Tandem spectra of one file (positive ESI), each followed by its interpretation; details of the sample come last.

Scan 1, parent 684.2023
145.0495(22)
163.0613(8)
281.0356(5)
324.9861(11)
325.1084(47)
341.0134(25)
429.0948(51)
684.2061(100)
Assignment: Likely siloxane background ion. This scan alone may not settle the call. Estimated probability 0.85. tR 0.9 min.

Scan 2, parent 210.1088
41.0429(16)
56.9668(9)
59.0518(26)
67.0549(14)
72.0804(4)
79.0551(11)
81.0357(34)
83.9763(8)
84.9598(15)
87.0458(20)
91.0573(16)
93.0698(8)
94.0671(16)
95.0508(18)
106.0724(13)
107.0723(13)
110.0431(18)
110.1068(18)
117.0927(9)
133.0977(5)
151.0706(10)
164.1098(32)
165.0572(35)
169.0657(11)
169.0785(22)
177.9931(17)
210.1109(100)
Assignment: Ion formula probably C9H17NNaO3+. This ion alone may not settle the call. Much of the strong signal is not assigned to this ion. tR 2.7 min.

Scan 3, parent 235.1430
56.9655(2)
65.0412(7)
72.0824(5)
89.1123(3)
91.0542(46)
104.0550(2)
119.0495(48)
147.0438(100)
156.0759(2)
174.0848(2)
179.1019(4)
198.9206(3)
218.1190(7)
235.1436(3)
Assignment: Tentatively Coumaroyl putrescin, NCCCCNC(=O)C=Cc1ccc(O)cc1 (C13H18N2O2, [M+H]+). Estimated probability 0.61. tR 2.2 min.
Peak assignments: 91.0542: C7H7+ (C6H12N2O2 lost); 119.0495: C8H7O+ (C5H12N2O lost); 147.0438: C9H7O2+ (C4H12N2 lost); 218.1190: C13H16NO2+ (NH3 lost); 235.1436: precursor
Structure candidates for C13H18N2O2 [M+H]+, most likely first: 61% Coumaroyl putrescin, NCCCCNC(=O)C=Cc1ccc(O)cc1; 39% not listed

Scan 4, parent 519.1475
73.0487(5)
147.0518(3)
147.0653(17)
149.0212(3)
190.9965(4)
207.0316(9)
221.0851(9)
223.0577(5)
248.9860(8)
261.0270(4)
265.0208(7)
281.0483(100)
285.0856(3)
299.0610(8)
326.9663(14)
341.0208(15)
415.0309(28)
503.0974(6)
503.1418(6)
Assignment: Likely siloxane background ion. Estimated probability 0.95. tR 2.7 min.

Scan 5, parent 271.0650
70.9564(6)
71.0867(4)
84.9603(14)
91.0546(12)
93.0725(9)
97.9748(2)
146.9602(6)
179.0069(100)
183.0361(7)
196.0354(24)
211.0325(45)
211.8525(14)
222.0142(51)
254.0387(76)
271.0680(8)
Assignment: Mass differences fit NH3 to 254.0387. By mass alone: 91.0546 C7H7+. Ranked ion formulas (unconfirmed): C10H12FN4O2S+ 0.08. tR 1.1 min.

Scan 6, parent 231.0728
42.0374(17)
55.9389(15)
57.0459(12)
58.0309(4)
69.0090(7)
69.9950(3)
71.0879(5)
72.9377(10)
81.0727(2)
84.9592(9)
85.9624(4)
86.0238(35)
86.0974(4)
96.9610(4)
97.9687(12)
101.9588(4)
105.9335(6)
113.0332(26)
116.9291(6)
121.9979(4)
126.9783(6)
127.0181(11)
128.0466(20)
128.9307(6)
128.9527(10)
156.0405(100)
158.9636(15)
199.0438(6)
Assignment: Ion C7H11N4O5+, likely [M+H]+ of C7H10N4O5; structure open. This scan alone may not settle the call. Estimated probability 0.90. tR 1.0 min.
Peak assignments: 69.0090: C2HN2O+ (C5H10N2O4 lost); 86.0238: C3H4NO2+ (C4H7N3O3 lost); 121.9979: C4N3O2+ (C3H11NO3 lost); 128.0466: C4H6N3O2+ (C3H5NO3 lost); 156.0405: C5H6N3O3+ (C2H5NO2 lost)
Structure candidates for C7H10N4O5 [M+H]+, most likely first: 24% 4,5-dimethoxy-7,9-dihydro-3H-purine-2,6,8-trione, COC12NC(=O)NC(=O)C1(OC)NC(=O)N2; 4% COC1(C(=O)NC(N)=O)NC(=O)N(C)C1=O; 72% not listed

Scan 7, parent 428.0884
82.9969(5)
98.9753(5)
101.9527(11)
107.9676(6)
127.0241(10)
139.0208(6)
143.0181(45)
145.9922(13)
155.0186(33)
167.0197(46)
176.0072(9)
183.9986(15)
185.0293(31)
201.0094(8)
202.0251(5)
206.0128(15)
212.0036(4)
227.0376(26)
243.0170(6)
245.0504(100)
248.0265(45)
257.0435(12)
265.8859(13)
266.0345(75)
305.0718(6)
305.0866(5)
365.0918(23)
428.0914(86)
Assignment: Mass differences fit C6H10O5 to 266.0345, C6H12O6 to 248.0265. tR 0.7 min.

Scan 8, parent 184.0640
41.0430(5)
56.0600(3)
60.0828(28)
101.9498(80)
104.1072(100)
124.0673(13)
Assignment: Tentatively choline sulfate, C[N+](C)(C)CCOS(=O)(=O)[O-] (C5H14NO4S, [M]+). Much of the strong signal is not assigned to this ion. tR 0.8 min.

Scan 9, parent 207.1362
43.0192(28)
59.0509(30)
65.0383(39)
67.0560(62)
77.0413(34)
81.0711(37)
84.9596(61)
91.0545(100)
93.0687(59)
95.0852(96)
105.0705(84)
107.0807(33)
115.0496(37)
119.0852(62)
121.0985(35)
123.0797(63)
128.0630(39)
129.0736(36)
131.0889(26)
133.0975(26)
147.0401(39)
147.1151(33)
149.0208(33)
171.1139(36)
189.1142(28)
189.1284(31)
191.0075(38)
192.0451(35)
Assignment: Ion formula probably C13H19O2+. This spectrum alone may not be enough to confirm it. tR 3.0 min.

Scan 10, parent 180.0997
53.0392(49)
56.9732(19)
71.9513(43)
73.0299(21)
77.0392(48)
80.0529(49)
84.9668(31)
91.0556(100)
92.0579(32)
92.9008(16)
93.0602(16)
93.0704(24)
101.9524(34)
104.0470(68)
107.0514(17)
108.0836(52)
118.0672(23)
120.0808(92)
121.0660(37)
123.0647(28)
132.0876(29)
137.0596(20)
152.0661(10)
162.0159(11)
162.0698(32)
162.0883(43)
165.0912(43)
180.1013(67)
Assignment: The ion is C8H15NNaO2+. This ion alone may not settle the call. tR 2.4 min.

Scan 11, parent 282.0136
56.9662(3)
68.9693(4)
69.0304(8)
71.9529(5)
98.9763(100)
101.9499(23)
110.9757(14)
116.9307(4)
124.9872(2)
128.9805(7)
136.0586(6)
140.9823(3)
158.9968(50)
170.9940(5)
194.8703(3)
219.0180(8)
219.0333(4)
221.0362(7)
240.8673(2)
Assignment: Mass differences fit C6H12O6 to 101.9499. Ranked ion formulas (unconfirmed): C6H14KNO7P+ 0.29. tR 0.7 min.

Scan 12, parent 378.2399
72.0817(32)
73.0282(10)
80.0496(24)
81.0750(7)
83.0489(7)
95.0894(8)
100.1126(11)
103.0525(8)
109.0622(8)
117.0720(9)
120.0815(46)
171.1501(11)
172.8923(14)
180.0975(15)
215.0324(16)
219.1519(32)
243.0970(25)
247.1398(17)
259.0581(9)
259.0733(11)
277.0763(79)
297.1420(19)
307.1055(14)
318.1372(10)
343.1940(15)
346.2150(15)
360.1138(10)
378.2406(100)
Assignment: Ion formula probably C20H32N3O4+. This scan alone may not settle the call. tR 3.4 min.

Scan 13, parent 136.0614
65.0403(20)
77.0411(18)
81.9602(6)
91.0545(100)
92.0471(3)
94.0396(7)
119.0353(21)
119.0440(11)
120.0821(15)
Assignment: The ion is C5H6N5+. Much of the strong signal is not assigned to this ion. tR 1.0 min.

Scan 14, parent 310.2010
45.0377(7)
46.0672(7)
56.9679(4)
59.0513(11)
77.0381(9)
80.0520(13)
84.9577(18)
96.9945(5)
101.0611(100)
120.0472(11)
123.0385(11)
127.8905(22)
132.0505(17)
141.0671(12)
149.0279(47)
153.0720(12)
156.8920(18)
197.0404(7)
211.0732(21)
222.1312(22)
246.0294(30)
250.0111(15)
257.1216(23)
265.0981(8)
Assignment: Ion formula probably C17H28NO4+. Much of the strong signal is not assigned to this ion. tR 2.9 min.

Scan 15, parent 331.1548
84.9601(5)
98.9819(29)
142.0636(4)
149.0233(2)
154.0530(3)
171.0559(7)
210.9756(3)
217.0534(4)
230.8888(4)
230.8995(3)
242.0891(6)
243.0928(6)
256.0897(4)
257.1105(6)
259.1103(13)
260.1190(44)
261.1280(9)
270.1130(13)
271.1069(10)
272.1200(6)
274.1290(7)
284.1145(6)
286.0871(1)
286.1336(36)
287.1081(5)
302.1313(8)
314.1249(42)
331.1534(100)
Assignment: Ion formula probably C20H19N4O+. tR 2.3 min.

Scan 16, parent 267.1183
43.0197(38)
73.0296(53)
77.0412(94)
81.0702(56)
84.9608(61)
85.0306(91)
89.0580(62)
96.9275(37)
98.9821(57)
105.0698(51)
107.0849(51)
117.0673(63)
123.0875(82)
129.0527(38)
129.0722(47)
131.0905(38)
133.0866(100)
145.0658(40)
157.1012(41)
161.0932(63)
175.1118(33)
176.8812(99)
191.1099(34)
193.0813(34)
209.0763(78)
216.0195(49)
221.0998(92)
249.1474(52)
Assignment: By mass alone: 157.1012 C12H13+, 133.0866 C6H13O3+, 105.0698 C8H9+, 81.0702 C6H9+, 73.0296 C3H5O2+. Often a marker: 133.0866 (polyethylene glycol unit); isomers are possible. tR 3.4 min.

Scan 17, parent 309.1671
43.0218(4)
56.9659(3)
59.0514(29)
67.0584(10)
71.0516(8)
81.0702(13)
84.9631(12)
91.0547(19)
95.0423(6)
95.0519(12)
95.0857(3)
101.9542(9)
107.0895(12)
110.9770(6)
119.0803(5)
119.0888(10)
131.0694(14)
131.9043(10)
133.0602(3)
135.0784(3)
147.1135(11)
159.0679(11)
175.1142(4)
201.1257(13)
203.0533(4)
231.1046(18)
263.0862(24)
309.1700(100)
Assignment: Ion formula probably C15H26NaO5+. tR 3.1 min.

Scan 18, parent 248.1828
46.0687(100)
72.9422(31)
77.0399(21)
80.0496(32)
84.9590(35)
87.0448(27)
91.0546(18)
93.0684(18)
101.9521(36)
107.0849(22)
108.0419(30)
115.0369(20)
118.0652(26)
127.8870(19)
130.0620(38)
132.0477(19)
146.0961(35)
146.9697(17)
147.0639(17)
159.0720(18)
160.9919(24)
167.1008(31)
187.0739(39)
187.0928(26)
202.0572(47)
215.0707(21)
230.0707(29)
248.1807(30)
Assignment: No confident match or formula. tR 2.2 min.

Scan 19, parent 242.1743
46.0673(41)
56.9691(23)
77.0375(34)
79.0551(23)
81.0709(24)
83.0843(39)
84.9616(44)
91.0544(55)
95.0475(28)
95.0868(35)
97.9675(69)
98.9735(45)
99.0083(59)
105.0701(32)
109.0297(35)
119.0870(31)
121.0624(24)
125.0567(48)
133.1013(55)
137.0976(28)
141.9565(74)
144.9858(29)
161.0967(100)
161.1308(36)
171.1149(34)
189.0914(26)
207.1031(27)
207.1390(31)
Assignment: The ion is C13H24NO3+. Much of the strong signal is not assigned to this ion. tR 3.2 min.

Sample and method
Source given for the study: unidentified soil organisms
Instrument: TripleTOF 5600
Run details: material: soil; method: positive mode, TripleTOF 5600
Dataset: Nitrogen deposition soil samples
MassIVE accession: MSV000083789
